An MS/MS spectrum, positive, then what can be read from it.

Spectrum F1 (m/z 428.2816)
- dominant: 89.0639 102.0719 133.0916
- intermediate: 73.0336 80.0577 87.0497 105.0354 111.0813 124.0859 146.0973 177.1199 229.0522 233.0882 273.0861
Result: By mass alone: 146.0973 C10H12N+, 111.0813 C7H11O+. Retention time: 3.8 min.

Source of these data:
Species: Homo sapiens
Acquired on: maXis
Study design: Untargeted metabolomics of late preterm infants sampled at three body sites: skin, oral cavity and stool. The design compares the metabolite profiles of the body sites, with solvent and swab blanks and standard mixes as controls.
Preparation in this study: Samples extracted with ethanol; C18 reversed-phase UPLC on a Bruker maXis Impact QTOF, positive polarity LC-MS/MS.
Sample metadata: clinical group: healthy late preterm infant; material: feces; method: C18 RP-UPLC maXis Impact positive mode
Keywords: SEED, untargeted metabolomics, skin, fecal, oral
